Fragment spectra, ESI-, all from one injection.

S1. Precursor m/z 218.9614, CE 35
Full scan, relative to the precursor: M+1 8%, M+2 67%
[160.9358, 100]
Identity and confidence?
The ion is C8H5Cl2O3-. A better scan would help confirm this. Much of the strong signal is not assigned to this ion. Retention time: 2287 s.

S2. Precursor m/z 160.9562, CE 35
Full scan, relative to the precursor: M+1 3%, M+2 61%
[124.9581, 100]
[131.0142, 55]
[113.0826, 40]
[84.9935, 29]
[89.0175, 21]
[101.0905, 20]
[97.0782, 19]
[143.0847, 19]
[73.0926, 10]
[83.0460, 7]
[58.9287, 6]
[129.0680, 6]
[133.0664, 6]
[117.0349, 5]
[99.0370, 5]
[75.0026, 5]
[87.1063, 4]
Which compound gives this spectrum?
Ion formula probably C6H3Cl2O-. A better scan would help confirm this. Much of the strong signal is not assigned to this ion. Retention time: 2287 s.

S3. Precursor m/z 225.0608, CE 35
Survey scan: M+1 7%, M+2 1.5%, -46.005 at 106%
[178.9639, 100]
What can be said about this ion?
Ion formula probably C7H13O8-. A better scan would help confirm this. Much of the strong signal is not assigned to this ion. Retention time: 2288 s.

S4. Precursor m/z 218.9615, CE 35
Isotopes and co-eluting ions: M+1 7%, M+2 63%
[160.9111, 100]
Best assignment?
Ion formula probably C8H5Cl2O3-. Much of the strong signal is not assigned to this ion. Retention time: 2288 s.

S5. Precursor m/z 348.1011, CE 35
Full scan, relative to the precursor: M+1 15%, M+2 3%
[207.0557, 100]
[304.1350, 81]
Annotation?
Tentatively Ampicillin, CC1(C)SC2C(NC(=O)C(N)c3ccccc3)C(=O)N2C1C(=O)O or a related isomer (C16H19N3O4S, [M-H]-). Estimated probability 0.60. Retention time: 2289 s.
Possible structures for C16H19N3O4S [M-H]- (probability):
- Ampicillin, CC1(C)SC2C(NC(=O)C(N)c3ccccc3)C(=O)N2C1C(=O)O: 0.60
- CC1(C)SC2CN(NC(=O)Cc3ccccc3)C(=O)N2C1C(=O)O: 0.07
- Penicillin T, CC1(C)SC2C(NC(=O)Cc3ccc(N)cc3)C(=O)N2C1C(=O)O: 0.07
- cephradine, CC1=C(C(=O)O)N2C(=O)C(NC(=O)C(N)C3=CCC=CC3)C2SC1: 0.05
- other: 0.21
Peak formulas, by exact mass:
- m/z 207.0557 C13H7N2O-

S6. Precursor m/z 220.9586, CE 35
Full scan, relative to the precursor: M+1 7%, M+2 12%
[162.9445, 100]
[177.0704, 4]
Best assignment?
Ion formula probably C8H5Cl2O3-. The selected precursor is its M+2 isotope peak. Retention time: 2289 s.

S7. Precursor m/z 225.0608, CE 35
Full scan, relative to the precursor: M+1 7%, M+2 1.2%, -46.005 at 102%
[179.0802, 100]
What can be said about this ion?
Ion formula probably C7H13O8-. A better scan would help confirm this. Much of the strong signal is not assigned to this ion. Retention time: 2290 s.

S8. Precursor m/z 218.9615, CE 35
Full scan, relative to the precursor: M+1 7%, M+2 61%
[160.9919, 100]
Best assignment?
Ion formula probably C8H5Cl2O3-. Much of the strong signal is not assigned to this ion. Retention time: 2290 s.

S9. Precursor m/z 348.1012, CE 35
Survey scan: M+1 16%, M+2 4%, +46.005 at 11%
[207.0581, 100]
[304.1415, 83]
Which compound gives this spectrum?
Tentatively Ampicillin, CC1(C)SC2C(NC(=O)C(N)c3ccccc3)C(=O)N2C1C(=O)O or a related isomer (C16H19N3O4S, [M-H]-). A better scan would help confirm this. Estimated probability 0.56. Retention time: 2291 s.
Possible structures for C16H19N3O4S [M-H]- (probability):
- Ampicillin, CC1(C)SC2C(NC(=O)C(N)c3ccccc3)C(=O)N2C1C(=O)O: 0.56
- CC1(C)SC2CN(NC(=O)Cc3ccccc3)C(=O)N2C1C(=O)O: 0.06
- Penicillin T, CC1(C)SC2C(NC(=O)Cc3ccc(N)cc3)C(=O)N2C1C(=O)O: 0.06
- cephradine, CC1=C(C(=O)O)N2C(=O)C(NC(=O)C(N)C3=CCC=CC3)C2SC1: 0.04
- other: 0.28

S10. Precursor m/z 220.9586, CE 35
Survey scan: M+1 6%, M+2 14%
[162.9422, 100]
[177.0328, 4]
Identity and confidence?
Ion formula probably C8H5Cl2O3-. The selected precursor is its M+2 isotope peak. Retention time: 2291 s.

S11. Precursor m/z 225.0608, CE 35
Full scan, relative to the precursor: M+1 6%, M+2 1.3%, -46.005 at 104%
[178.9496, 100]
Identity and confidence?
Ion formula probably C7H13O8-. A better scan would help confirm this. Much of the strong signal is not assigned to this ion. Retention time: 2292 s.

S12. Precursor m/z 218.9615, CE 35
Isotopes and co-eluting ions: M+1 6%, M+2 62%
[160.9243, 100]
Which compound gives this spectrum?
The ion is C8H5Cl2O3-. A better scan would help confirm this. Much of the strong signal is not assigned to this ion. Retention time: 2292 s.

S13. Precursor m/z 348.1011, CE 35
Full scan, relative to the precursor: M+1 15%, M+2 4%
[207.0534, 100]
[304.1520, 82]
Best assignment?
Tentatively Ampicillin, CC1(C)SC2C(NC(=O)C(N)c3ccccc3)C(=O)N2C1C(=O)O or a related isomer (C16H19N3O4S, [M-H]-). A better scan would help confirm this. Estimated probability 0.56. Retention time: 2292 s.
Possible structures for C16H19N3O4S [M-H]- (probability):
- Ampicillin, CC1(C)SC2C(NC(=O)C(N)c3ccccc3)C(=O)N2C1C(=O)O: 0.56
- CC1(C)SC2CN(NC(=O)Cc3ccccc3)C(=O)N2C1C(=O)O: 0.06
- Penicillin T, CC1(C)SC2C(NC(=O)Cc3ccc(N)cc3)C(=O)N2C1C(=O)O: 0.06
- cephradine, CC1=C(C(=O)O)N2C(=O)C(NC(=O)C(N)C3=CCC=CC3)C2SC1: 0.04
- other: 0.28

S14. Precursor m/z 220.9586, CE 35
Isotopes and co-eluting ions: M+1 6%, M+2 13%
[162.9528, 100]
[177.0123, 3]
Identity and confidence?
The ion is C8H5Cl2O3-. The selected precursor is its M+2 isotope peak. Retention time: 2293 s.

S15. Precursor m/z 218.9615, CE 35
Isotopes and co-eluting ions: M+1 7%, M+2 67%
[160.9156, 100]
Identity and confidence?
Ion formula probably C8H5Cl2O3-. A better scan would help confirm this. Much of the strong signal is not assigned to this ion. Retention time: 2294 s.

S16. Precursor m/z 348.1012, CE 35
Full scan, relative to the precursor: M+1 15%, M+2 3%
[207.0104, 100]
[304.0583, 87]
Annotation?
Tentatively Ampicillin, CC1(C)SC2C(NC(=O)C(N)c3ccccc3)C(=O)N2C1C(=O)O or a related isomer (C16H19N3O4S, [M-H]-). A better scan would help confirm this. Estimated probability 0.56. Retention time: 2294 s.
Possible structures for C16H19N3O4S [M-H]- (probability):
- Ampicillin, CC1(C)SC2C(NC(=O)C(N)c3ccccc3)C(=O)N2C1C(=O)O: 0.56
- CC1(C)SC2CN(NC(=O)Cc3ccccc3)C(=O)N2C1C(=O)O: 0.06
- Penicillin T, CC1(C)SC2C(NC(=O)Cc3ccc(N)cc3)C(=O)N2C1C(=O)O: 0.06
- cephradine, CC1=C(C(=O)O)N2C(=O)C(NC(=O)C(N)C3=CCC=CC3)C2SC1: 0.04
- other: 0.28

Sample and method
Listed for the study as a whole: Jatropha curcas, blank sample
Mass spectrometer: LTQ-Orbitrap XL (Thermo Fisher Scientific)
Run details: dev stage: stage 3; organism: Jatropha curcas; isolate: KDRI2022_SE15_JC0003; tissue: fruit
Study: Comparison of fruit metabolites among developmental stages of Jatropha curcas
